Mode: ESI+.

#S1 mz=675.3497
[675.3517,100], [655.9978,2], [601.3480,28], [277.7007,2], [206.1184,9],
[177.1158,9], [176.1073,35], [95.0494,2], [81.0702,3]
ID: Small ions: 95.0494 C6H7O+, 81.0702 C6H9+. RT = 5.6 min

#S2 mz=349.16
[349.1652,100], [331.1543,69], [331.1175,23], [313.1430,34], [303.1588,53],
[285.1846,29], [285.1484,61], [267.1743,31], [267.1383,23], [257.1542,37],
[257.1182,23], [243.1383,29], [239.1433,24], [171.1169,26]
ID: Small ions: 171.1169 C13H15+. RT = 5.7 min

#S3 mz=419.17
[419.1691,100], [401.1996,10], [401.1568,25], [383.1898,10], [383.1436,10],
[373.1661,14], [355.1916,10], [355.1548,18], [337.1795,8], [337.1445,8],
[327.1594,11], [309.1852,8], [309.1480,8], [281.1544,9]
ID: No confident match or formula. RT = 5.7 min

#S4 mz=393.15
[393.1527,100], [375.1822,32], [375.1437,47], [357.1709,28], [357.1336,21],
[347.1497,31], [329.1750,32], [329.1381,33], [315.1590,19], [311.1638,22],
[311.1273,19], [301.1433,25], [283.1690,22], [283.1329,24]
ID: Reads as calcium adduct ion (CaC15H31NO6S+). Confidence 0.52. RT = 5.8 min

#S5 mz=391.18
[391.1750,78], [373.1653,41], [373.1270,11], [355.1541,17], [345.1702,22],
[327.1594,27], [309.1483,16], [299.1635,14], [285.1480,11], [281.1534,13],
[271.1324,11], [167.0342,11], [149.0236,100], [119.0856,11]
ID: Small ions: 119.0856 C9H11+. RT = 5.8 min

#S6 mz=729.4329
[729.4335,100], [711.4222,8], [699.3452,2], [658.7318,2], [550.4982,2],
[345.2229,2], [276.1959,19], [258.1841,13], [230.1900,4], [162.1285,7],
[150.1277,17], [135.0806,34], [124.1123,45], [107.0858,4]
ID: Small ions: 162.1285 C11H16N+, 150.1277 C10H16N+, 135.0806 C9H11O+, 124.1123 C8H14N+, 107.0858 C8H11+. RT = 5.9 min

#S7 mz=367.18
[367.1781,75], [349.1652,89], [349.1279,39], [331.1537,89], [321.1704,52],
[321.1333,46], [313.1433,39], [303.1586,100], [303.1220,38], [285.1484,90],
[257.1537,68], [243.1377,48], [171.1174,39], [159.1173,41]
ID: Reads as calcium adduct ion (CaC18H31O5+). Confidence 0.54. RT = 5.9 min

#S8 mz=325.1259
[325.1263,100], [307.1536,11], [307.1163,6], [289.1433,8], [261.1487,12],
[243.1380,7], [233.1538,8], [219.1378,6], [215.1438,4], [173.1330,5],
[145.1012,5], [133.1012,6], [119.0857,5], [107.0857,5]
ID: Small ions: 173.1330 C13H17+, 133.1012 C10H13+, 119.0857 C9H11+, 107.0857 C8H11+. RT = 6.0 min

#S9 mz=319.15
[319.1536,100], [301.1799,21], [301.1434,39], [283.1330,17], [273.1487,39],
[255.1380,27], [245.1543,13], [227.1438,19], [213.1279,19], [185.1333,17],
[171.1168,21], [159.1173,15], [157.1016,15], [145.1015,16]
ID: Unassigned. RT = 6.0 min

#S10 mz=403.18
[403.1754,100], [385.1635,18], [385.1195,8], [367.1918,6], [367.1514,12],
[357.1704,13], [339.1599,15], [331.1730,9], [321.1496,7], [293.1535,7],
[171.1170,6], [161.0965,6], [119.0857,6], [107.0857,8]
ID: Small ions: 171.1170 C13H15+, 119.0857 C9H11+, 107.0857 C8H11+. RT = 6.1 min

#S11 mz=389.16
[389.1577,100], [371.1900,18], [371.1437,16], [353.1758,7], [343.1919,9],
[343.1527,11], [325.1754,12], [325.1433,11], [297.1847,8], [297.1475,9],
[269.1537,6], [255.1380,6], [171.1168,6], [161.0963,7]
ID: Small ions: 171.1168 C13H15+. RT = 6.1 min

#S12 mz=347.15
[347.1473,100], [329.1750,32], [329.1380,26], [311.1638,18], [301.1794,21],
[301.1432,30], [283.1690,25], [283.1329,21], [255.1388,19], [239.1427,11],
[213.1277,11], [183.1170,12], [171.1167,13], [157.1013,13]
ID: Small ions: 171.1167 C13H15+. RT = 6.1 min

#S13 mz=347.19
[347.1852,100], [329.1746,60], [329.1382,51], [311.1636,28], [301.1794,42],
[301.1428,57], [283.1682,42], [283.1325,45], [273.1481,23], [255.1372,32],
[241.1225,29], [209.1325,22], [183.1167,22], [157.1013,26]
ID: Unknown. RT = 6.2 min

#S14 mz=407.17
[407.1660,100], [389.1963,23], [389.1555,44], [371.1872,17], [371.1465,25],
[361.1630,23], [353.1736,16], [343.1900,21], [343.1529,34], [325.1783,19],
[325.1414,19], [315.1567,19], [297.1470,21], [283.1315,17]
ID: Unknown. RT = 6.2 min

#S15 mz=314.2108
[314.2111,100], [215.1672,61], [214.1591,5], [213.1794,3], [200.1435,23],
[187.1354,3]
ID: Unknown. RT = 6.2 min

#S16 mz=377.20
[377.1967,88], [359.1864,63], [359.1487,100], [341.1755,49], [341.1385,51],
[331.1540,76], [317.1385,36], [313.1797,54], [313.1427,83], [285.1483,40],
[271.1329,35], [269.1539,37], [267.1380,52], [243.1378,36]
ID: Unknown. RT = 6.2 min

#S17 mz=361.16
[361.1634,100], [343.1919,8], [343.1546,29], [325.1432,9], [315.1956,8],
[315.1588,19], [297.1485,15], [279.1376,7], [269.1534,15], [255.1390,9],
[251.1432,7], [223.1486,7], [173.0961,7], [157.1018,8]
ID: Unknown. RT = 6.2 min

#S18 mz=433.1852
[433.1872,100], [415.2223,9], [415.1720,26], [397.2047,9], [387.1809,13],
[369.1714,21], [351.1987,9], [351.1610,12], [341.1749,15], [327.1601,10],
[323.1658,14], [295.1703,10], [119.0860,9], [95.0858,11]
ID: Small ions: 119.0860 C9H11+, 95.0858 C7H11+. RT = 6.3 min

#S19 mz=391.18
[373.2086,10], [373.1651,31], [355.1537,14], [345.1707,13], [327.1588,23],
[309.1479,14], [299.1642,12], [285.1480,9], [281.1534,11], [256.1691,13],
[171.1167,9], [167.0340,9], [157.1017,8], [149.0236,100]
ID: Reads as calcium adduct ion (CaC17H34NO4Cl+). Confidence 0.56. RT = 6.3 min

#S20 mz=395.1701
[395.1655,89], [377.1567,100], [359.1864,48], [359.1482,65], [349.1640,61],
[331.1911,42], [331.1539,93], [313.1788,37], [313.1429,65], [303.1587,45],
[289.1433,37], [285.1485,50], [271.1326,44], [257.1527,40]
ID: Unknown. RT = 6.3 min

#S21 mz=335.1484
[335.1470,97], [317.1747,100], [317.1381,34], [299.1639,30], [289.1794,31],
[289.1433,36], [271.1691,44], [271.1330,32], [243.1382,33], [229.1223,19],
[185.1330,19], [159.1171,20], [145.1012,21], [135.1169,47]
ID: Small ions: 159.1171 C12H15+, 135.1169 C10H15+. RT = 6.4 min

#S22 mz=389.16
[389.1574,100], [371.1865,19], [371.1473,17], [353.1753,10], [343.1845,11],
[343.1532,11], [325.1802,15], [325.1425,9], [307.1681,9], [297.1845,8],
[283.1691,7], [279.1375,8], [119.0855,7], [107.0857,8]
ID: Reads as calcium adduct ion (CaC15H29N2O7+). Confidence 0.53. RT = 6.5 min

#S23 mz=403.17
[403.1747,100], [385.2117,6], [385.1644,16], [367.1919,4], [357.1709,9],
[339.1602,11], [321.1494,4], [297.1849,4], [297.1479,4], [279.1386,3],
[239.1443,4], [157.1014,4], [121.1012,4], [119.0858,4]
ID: Reads as calcium adduct ion (CaC17H33NO5S+). Confidence 0.52. RT = 6.5 min

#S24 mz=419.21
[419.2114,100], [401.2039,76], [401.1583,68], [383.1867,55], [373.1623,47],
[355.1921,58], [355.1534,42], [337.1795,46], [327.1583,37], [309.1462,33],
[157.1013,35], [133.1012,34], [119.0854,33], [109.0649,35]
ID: Small ions: 133.1012 C10H13+, 119.0854 C9H11+, 109.0649 C7H9O+. RT = 6.5 min

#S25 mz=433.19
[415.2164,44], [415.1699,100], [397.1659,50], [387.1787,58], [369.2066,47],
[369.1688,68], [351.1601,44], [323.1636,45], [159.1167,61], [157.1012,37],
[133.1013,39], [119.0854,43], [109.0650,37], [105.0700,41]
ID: Small ions: 159.1167 C12H15+, 133.1013 C10H13+, 119.0854 C9H11+, 109.0650 C7H9O+, 105.0700 C8H9+. RT = 6.5 min

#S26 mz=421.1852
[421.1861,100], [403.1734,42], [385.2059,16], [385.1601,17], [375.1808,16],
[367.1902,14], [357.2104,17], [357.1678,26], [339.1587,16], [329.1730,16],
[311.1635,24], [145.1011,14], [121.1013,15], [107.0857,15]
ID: Small ions: 121.1013 C9H13+, 107.0857 C8H11+. RT = 6.5 min

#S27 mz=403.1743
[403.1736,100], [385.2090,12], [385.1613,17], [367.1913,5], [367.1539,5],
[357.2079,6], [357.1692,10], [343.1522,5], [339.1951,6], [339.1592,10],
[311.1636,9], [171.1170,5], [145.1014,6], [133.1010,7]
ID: Small ions: 171.1170 C13H15+, 133.1010 C10H13+. RT = 6.6 min

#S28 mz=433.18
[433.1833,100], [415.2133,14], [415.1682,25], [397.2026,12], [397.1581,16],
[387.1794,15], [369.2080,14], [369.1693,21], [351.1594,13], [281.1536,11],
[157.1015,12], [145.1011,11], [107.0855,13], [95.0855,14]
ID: Small ions: 107.0855 C8H11+, 95.0855 C7H11+. RT = 6.6 min

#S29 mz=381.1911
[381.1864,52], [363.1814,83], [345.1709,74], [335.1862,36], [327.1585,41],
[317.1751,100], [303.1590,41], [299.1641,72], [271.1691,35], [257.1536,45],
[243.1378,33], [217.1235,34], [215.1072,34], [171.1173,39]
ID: Small ions: 171.1173 C13H15+. RT = 6.7 min

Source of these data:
Source given for the study: environmental samples
Mass spectrometer: Q Exactive
This injection: extract: PPL solid-phase extraction, methanol elution; method: C18 reverse phase, positive ESI, Q Exactive; material: seawater dissolved organic matter
Project: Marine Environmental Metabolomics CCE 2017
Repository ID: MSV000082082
